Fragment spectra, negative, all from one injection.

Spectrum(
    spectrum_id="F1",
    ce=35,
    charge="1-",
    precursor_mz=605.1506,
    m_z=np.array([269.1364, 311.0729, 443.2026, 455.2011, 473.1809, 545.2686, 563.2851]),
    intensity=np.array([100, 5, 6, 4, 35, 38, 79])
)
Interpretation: Ion formula probably C28H29O15-. This scan alone may not settle the call. Much of the strong signal is not assigned to this ion. Retention 62.2 min.

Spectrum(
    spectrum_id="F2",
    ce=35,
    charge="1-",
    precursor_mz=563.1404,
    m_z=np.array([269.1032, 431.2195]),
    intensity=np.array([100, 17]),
    label=["C13H17O6-", ""]
)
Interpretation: Composition C26H27O14-; not identified further. This scan alone may not settle the call. Retention 62.2 min.
Structure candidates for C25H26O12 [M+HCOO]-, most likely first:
- 12% 6'-Malonyl-3-Glu Medicarpin (NMR), COc1ccc2c(c1)OC1c3ccc(OC4OC(COC(=O)CC(=O)O)C(O)C(O)C4O)cc3OCC21
- 88% not listed

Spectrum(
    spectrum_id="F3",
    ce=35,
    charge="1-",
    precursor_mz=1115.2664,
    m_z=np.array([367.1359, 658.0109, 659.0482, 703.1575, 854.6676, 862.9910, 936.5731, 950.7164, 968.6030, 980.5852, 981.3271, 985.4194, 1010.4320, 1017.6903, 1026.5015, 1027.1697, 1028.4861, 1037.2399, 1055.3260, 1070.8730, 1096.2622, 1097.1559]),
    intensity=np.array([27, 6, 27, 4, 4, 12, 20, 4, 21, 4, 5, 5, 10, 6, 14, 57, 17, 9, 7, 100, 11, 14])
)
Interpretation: Ion formula probably C54H51O26-. This ion alone may not settle the call. Much of the strong signal is not assigned to this ion. Retention 62.1 min.

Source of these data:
Listed for the study as a whole: Petroselinum crispum, blank sample
MS platform: LTQ-FT (Thermo Fisher Scientific)
This injection: organism: Petroselinum crispum; cultivar: Paramount; treatment: greenhouse grown, 34S labeled; tissue: shoot
Data set: LC-MS analysis of parsley
